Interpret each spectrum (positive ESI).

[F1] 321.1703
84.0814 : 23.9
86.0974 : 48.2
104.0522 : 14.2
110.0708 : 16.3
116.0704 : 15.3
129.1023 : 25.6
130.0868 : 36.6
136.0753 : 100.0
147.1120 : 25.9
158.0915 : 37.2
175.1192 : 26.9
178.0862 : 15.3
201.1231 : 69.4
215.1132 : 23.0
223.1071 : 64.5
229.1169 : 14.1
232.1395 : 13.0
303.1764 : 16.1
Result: By mass alone: 136.0753 C8H10NO+, 130.0868 C6H12NO2+, 116.0704 C5H10NO2+, 110.0708 C5H8N3+, 84.0814 C5H10N+. Retention 2.6 min.

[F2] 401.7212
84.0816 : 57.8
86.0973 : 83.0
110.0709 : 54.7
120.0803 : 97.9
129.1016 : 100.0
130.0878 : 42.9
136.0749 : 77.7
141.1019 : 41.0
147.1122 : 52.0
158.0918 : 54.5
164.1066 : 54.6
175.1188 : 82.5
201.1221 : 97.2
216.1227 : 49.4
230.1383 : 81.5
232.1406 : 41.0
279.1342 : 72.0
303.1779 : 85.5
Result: By mass alone: 158.0918 C6H12N3O2+, 147.1122 C6H15N2O2+, 141.1019 C7H13N2O+, 110.0709 C5H8N3+. Retention 2.7 min.

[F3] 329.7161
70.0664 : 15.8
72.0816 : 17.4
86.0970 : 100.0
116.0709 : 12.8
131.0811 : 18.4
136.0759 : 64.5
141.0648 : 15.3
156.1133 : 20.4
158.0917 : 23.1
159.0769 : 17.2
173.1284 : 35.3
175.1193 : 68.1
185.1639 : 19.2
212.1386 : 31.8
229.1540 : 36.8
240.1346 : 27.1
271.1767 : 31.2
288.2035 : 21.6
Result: By mass alone: 116.0709 C5H10NO2+, 86.0970 C5H12N+. Retention 2.7 min.

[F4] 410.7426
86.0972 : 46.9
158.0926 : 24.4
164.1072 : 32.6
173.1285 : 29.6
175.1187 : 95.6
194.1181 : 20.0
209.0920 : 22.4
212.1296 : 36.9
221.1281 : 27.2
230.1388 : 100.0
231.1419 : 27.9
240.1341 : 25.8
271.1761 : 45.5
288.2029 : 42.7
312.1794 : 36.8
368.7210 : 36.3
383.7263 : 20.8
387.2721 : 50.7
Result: By mass alone: 173.1285 C8H17N2O2+, 164.1072 C10H14NO+, 158.0926 C6H12N3O2+. Retention 2.7 min.

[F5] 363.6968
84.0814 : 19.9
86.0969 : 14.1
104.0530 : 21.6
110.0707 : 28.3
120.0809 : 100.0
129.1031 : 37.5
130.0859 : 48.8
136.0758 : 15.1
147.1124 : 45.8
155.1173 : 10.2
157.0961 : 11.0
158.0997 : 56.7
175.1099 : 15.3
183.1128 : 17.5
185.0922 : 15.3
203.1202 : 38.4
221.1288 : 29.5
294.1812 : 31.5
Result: By mass alone: 147.1124 C6H15N2O2+, 136.0758 C8H10NO+, 110.0707 C5H8N3+, 86.0969 C5H12N+, 84.0814 C5H10N+. Retention 2.7 min.

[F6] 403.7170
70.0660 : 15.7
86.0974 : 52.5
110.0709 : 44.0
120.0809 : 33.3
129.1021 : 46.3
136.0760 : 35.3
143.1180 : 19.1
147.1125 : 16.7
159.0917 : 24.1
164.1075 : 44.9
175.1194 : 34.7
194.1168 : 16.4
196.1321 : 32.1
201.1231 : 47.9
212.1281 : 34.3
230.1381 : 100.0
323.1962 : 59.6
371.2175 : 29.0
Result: By mass alone: 164.1075 C10H14NO+, 159.0917 C10H11N2+, 143.1180 C7H15N2O+, 136.0760 C8H10NO+, 110.0709 C5H8N3+. Retention 2.7 min.

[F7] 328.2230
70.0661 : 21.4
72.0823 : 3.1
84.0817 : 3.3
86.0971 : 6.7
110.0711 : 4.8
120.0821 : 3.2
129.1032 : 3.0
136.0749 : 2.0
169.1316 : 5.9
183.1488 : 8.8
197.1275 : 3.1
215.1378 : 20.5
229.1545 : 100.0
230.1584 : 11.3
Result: Tentatively Ile-Pro-Val, CCC(C)C(N)C(=O)N1CCCC1C(=O)NC(C(=O)O)C(C)C or a related isomer (C16H29N3O4, [M+H]+). This scan alone may not settle the call. Estimated probability 0.52. Retention 2.6 min.
Possible structures for C16H29N3O4 [M+H]+ (probability): Leu-Pro-Val, CC(C)CC(N)C(=O)N1CCCC1C(=O)NC(C(=O)O)C(C)C (0.25) | Ile-Pro-Val, CCC(C)C(N)C(=O)N1CCCC1C(=O)NC(C(=O)O)C(C)C (0.20) | something else (0.55)

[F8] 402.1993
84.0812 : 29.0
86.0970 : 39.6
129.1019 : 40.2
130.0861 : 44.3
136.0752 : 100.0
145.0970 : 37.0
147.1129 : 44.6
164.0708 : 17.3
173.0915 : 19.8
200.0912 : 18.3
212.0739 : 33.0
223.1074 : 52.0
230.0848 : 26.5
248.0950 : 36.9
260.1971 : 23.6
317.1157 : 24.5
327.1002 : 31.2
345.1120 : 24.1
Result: By mass alone: 147.1129 C6H15N2O2+, 145.0970 C6H13N2O2+, 130.0861 C6H12NO2+, 86.0970 C5H12N+, 84.0812 C5H10N+. Retention 2.6 min.

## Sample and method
Source: Mus musculus
Mass spectrometer: impact
Method: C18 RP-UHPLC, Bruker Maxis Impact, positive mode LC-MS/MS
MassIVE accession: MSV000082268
